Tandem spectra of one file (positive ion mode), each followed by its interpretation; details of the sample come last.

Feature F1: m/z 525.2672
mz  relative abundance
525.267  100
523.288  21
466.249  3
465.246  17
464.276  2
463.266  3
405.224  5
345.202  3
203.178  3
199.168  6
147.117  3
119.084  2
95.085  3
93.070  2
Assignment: Neutral losses: C2H4O2 to 465.246, C6H12O6 to 345.202. Small ions: 147.117 C11H15+, 95.085 C7H11+, 93.070 C7H9+. No confident formula. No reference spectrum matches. RT = 4.6 min

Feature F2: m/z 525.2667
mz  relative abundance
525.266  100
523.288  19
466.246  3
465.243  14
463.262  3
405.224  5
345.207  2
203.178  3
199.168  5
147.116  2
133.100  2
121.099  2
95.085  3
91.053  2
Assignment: Neutral losses: C2H4O2 to 465.243. Small ions: 147.116 C11H15+, 95.085 C7H11+. No confident formula. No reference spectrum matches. RT = 4.6 min

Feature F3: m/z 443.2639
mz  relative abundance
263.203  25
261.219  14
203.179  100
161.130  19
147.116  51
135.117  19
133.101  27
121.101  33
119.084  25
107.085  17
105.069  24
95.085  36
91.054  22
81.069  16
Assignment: Best ion formula, uncertain: C23H39O8+. Estimated probability 0.56. RT = 4.6 min.
Annotated peaks: 261.219 = C18H29O+; 203.179 = C15H23+; 147.116 = C11H15+; 135.117 = C10H15+; 133.101 = C10H13+; 121.101 = C9H13+; 107.085 = C8H11+; 105.069 = C8H9+; 95.085 = C7H11+; 91.054 = C7H7+; 81.069 = C6H9+
Candidates for C23H38O8 [M+H]+, with the chance of each: Cochliobolin E, CC(=O)OCC1C2C(COC3OC(CO)C(O)C(O)C3O)=C(C)C1(C)CCC2C(C)C (0.11); something else (0.89)

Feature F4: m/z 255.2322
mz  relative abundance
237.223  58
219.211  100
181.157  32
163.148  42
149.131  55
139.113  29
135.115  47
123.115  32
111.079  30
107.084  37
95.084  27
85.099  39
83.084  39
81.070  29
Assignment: Composition C16H31O2+; not identified further. This scan alone may not settle the call. RT = 4.6 min

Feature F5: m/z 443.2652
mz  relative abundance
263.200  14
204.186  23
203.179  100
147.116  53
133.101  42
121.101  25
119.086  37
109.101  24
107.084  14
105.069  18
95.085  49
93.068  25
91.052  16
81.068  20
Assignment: Best ion formula, uncertain: C23H39O8+. Estimated probability 0.56. RT = 4.6 min.
Annotated peaks: 263.200 = C17H27O2+; 204.186 = C15H24+•; 203.179 = C15H23+; 147.116 = C11H15+; 133.101 = C10H13+; 121.101 = C9H13+; 119.086 = C9H11+; 109.101 = C8H13+; 107.084 = C8H11+; 105.069 = C8H9+; 95.085 = C7H11+
Candidates for C23H38O8 [M+H]+, with the chance of each: Cochliobolin E, CC(=O)OCC1C2C(COC3OC(CO)C(O)C(O)C3O)=C(C)C1(C)CCC2C(C)C (0.11); something else (0.89)

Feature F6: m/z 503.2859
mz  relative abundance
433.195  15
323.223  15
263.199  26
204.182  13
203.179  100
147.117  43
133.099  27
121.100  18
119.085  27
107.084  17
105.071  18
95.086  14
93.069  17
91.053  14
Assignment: Neutral losses: C6H12O6 to 323.223. Small ions: 147.117 C11H15+, 121.100 C9H13+, 119.085 C9H11+, 95.086 C7H11+, 93.069 C7H9+. No confident formula. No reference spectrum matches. RT = 4.6 min

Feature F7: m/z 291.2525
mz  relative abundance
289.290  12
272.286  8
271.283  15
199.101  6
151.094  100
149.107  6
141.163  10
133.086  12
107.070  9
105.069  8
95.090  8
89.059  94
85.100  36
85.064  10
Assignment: Composition C16H35O4+; not identified further. This scan alone may not settle the call. RT = 4.6 min

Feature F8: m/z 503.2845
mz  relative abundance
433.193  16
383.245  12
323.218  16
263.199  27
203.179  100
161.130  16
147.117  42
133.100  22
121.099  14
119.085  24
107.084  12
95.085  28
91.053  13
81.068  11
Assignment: Small ions: 133.100 C10H13+, 119.085 C9H11+, 95.085 C7H11+. No confident formula. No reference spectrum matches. RT = 4.6 min

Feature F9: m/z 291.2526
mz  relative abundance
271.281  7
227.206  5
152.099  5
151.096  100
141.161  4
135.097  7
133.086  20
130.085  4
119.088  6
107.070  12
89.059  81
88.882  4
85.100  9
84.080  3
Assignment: Ion C16H35O4+, likely [M+H]+ of C16H34O4; structure open. Class: Organooxygen compounds. This scan alone may not settle the call. Estimated probability 0.91. RT = 4.6 min.
Annotated peaks: 151.096 = C6H15O4+; 107.070 = C4H11O3+; 85.100 = C6H13+
Candidates for C16H34O4 [M+H]+, with the chance of each: 2-[2-(2-decoxyethoxy)ethoxy]ethanol, CCCCCCCCCCOCCOCCOCCO (0.34); 2-[2-[2-(3-methylnonoxy)ethoxy]ethoxy]ethanol, CCCCCCC(C)CCOCCOCCOCCO (0.04); something else (0.62)

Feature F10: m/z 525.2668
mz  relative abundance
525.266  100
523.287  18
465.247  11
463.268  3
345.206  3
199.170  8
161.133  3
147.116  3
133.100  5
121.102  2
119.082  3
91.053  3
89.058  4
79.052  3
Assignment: Small ions: 147.116 C11H15+, 119.082 C4H11N2O2+, 91.053 C7H7+. No confident formula. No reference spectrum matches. RT = 4.6 min

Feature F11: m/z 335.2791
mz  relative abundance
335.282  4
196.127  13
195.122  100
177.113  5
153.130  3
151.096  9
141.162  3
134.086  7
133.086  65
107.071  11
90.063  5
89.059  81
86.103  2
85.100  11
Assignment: Tentatively 2-[2-[2-(2-decoxyethoxy)ethoxy]ethoxy]ethanol, CCCCCCCCCCOCCOCCOCCOCCO or a related isomer (C18H38O5, [M+H]+). Class: Organooxygen compounds. Estimated probability 0.56. RT = 4.7 min.
Annotated peaks: 335.282 = C18H39O5+ (precursor); 195.122 = C8H19O5+; 151.096 = C6H15O4+; 107.071 = C4H11O3+; 85.100 = C6H13+
Candidates for C18H38O5 [M+H]+, with the chance of each: 2-[2-[2-(2-decoxyethoxy)ethoxy]ethoxy]ethanol, CCCCCCCCCCOCCOCCOCCOCCO (0.56); 2-[2-[2-[2-(3-methylnonoxy)ethoxy]ethoxy]ethoxy]ethanol, CCCCCCC(C)CCOCCOCCOCCOCCO (0.06); 2-[2-[2-[2-(2-methylnonoxy)ethoxy]ethoxy]ethoxy]ethanol, CCCCCCCC(C)COCCOCCOCCOCCO (0.03); something else (0.35)

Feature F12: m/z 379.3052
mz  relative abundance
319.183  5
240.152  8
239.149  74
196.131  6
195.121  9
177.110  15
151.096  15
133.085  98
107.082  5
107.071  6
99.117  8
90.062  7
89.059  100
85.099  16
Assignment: Composition C20H43O6+; not identified further. This scan alone may not settle the call. Estimated probability 0.90. RT = 4.7 min.
Annotated peaks: 239.149 = C10H23O6+; 151.096 = C6H15O4+; 133.085 = C6H13O3+; 89.059 = C4H9O2+
Candidates for C20H42O6 [M+H]+, with the chance of each: 2-[2-[2-[2-(2-decoxyethoxy)ethoxy]ethoxy]ethoxy]ethanol, CCCCCCCCCCOCCOCCOCCOCCOCCO (0.31); CC(C)CCCCCCCOCCOCCOCCOCCOCCO (0.13); CCCCCCC(C)CCOCCOCCOCCOCCOCCO (0.03); something else (0.53)

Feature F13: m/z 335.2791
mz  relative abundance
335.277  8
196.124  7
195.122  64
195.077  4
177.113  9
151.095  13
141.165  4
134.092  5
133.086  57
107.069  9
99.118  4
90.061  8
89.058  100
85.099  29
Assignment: Best ion formula, uncertain: C18H39O5+. This scan alone may not settle the call. Some main peaks are unassigned, so the spectrum may be mixed. RT = 4.7 min

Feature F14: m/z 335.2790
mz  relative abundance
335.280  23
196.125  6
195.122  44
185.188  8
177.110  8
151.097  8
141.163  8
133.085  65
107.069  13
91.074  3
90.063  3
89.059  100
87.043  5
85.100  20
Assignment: Tentatively 2-[2-[2-(2-decoxyethoxy)ethoxy]ethoxy]ethanol, CCCCCCCCCCOCCOCCOCCOCCO or a related isomer (C18H38O5, [M+H]+). Class: Organooxygen compounds. Estimated probability 0.54. RT = 4.7 min.
Annotated peaks: 335.280 = C18H39O5+ (precursor); 195.122 = C8H19O5+; 151.097 = C6H15O4+; 141.163 = C10H21+; 87.043 = C4H7O2+; 85.100 = C6H13+
Candidates for C18H38O5 [M+H]+, with the chance of each: 2-[2-[2-(2-decoxyethoxy)ethoxy]ethoxy]ethanol, CCCCCCCCCCOCCOCCOCCOCCO (0.54); 2-[2-[2-[2-(3-methylnonoxy)ethoxy]ethoxy]ethoxy]ethanol, CCCCCCC(C)CCOCCOCCOCCOCCO (0.06); 2-[2-[2-[2-(2-methylnonoxy)ethoxy]ethoxy]ethoxy]ethanol, CCCCCCCC(C)COCCOCCOCCOCCO (0.03); something else (0.37)

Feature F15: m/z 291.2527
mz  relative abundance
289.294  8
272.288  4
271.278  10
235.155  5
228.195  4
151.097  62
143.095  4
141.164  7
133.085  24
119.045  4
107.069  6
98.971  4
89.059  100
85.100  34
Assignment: Ion C16H35O4+, likely [M+H]+ of C16H34O4; structure open. Class: Organooxygen compounds. This scan alone may not settle the call. Estimated probability 0.91. RT = 4.7 min.
Annotated peaks: 141.164 = C10H21+; 107.069 = C4H11O3+; 85.100 = C6H13+
Candidates for C16H34O4 [M+H]+, with the chance of each: 2-[2-(2-decoxyethoxy)ethoxy]ethanol, CCCCCCCCCCOCCOCCOCCO (0.34); 2-[2-[2-(3-methylnonoxy)ethoxy]ethoxy]ethanol, CCCCCCC(C)CCOCCOCCOCCO (0.04); something else (0.62)

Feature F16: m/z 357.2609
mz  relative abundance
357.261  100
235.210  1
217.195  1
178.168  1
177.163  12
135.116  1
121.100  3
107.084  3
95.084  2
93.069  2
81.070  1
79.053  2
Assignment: Tentatively 2-[2-[2-(2-decoxyethoxy)ethoxy]ethoxy]ethanol, CCCCCCCCCCOCCOCCOCCOCCO or a related isomer (C18H38O5, [M+Na]+). Class: Organooxygen compounds. This ion alone may not settle the call. Estimated probability 0.51. RT = 4.7 min.
Annotated peaks: 357.261 = C18H38NaO5+ (precursor); 217.195 = C16H25+; 177.163 = C13H21+; 135.116 = C10H15+; 121.100 = C9H13+; 107.084 = C8H11+; 93.069 = C7H9+; 81.070 = C6H9+; 79.053 = C6H7+

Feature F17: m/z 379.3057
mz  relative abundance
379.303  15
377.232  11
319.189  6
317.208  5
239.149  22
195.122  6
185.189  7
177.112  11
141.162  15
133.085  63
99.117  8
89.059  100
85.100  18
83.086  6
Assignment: Ion C20H43O6+, likely [M+H]+ of C20H42O6; structure open. Class: Organooxygen compounds. Estimated probability 0.94. RT = 4.7 min.
Annotated peaks: 379.303 = C20H43O6+ (precursor); 239.149 = C10H23O6+; 195.122 = C8H19O5+; 185.189 = C12H25O+; 177.112 = C8H17O4+; 133.085 = C6H13O3+; 99.117 = C7H15+; 89.059 = C4H9O2+; 85.100 = C6H13+; 83.086 = C6H11+
Candidates for C20H42O6 [M+H]+, with the chance of each: 2-[2-[2-[2-(2-decoxyethoxy)ethoxy]ethoxy]ethoxy]ethanol, CCCCCCCCCCOCCOCCOCCOCCOCCO (0.30); CCCCCCCCC(C)OCCOCCOCCOCCOCCO (0.17); CCCCCCC(C)CCOCCOCCOCCOCCOCCO (0.04); something else (0.49)

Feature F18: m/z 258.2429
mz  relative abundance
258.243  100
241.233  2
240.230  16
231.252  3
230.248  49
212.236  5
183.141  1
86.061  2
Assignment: Neutral losses: CO to 230.248, CH2O2 to 212.236. No confident formula. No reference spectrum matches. RT = 4.8 min

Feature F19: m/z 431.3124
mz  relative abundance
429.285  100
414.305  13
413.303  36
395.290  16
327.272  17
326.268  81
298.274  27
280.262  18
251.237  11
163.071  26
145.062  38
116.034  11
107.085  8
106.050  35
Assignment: Ion C22H43N2O6+, likely [M+H]+ of C22H42N2O6; structure open. RT = 4.8 min

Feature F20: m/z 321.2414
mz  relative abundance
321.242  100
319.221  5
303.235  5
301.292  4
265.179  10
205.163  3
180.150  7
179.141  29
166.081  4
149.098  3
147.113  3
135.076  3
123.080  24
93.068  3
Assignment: Best ion formula, uncertain: C20H33O3+. RT = 4.8 min

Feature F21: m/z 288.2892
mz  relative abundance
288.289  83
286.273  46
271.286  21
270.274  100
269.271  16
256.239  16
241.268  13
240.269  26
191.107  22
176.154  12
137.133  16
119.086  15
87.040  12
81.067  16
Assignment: Best ion formula, uncertain: C17H38NO2+. RT = 4.8 min

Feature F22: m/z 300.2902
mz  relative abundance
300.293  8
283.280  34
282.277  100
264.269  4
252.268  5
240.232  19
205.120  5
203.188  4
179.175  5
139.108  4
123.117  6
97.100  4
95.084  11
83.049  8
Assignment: Ion C18H38NO2+, likely [M+H]+ of C18H37NO2; structure open. Estimated probability 0.89. RT = 4.8 min.
Annotated peaks: 282.277 = C18H36NO+; 252.268 = C17H34N+; 240.232 = C15H30NO+; 123.117 = C9H15+; 95.084 = C7H11+; 83.049 = C5H7O+

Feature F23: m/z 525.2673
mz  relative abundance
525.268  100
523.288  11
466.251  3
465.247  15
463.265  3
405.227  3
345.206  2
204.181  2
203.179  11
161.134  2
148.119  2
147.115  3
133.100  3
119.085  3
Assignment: Small ions: 133.100 C10H13+, 119.085 C9H11+. No confident formula. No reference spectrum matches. RT = 4.8 min

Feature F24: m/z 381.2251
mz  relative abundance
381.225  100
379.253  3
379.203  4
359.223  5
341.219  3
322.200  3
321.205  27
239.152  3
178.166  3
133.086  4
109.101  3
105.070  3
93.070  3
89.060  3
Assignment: Best ion formula, uncertain: C19H34NaO6+. This scan alone may not settle the call. Estimated probability 0.77. RT = 4.8 min.
Annotated peaks: 381.225 = C19H34NaO6+ (precursor); 321.205 = C19H29O4+; 133.086 = C6H13O3+; 109.101 = C8H13+; 105.070 = C8H9+; 93.070 = C7H9+; 89.060 = C4H9O2+

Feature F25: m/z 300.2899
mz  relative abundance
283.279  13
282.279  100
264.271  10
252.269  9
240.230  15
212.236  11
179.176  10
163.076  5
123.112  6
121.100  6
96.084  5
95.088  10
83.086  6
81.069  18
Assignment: Ion C18H38NO2+, likely [M+H]+ of C18H37NO2; structure open. Estimated probability 0.74. RT = 4.8 min.
Annotated peaks: 282.279 = C18H36NO+; 212.236 = C14H30N+; 121.100 = C9H13+; 83.086 = C6H11+; 81.069 = C6H9+

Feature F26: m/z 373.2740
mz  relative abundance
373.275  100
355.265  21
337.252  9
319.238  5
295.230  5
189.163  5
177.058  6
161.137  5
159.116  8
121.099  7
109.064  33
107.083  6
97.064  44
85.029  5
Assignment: Neutral losses: 2 H2O to 337.252. Small ions: 159.116 C12H15+, 109.064 C7H9O+, 97.064 C6H9O+. No confident formula. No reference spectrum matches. RT = 4.9 min

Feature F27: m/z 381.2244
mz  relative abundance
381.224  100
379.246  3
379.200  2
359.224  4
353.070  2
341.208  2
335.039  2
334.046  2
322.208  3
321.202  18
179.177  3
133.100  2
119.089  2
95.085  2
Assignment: Best ion formula, uncertain: C19H34NaO6+. Estimated probability 0.86. RT = 4.9 min.
Annotated peaks: 381.224 = C19H34NaO6+ (precursor); 321.202 = C17H30NaO4+; 133.100 = C10H13+; 95.085 = C7H11+

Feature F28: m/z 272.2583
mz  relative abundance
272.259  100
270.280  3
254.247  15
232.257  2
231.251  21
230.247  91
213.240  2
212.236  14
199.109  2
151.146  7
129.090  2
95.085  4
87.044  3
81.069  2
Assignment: Tentatively N-dodecyl-N-(2-hydroxyethyl)acetamide, CCCCCCCCCCCCN(CCO)C(C)=O or a related isomer (C16H33NO2, [M+H]+). Class: Carboxylic acids and derivatives. Estimated probability 0.68. RT = 4.9 min.
Annotated peaks: 272.259 = C16H34NO2+ (precursor); 254.247 = C16H32NO+; 230.247 = C14H32NO+; 212.236 = C14H30N+; 95.085 = C7H11+
Candidates for C16H33NO2 [M+H]+, with the chance of each: N-dodecyl-N-(2-hydroxyethyl)acetamide, CCCCCCCCCCCCN(CCO)C(C)=O (0.68); something else (0.32)

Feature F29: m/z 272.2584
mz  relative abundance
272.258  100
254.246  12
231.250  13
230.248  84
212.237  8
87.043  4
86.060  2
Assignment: Composition C16H34NO2+; not identified further. RT = 4.9 min

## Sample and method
Source: Homo sapiens
Mass spectrometer: maXis
Study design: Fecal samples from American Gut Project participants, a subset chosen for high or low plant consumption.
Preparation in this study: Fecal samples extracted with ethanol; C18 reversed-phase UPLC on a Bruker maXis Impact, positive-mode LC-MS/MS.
Extract: ethanol
Method: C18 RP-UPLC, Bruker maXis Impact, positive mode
Material: feces
Dataset: AGP high/low plant consumption subset
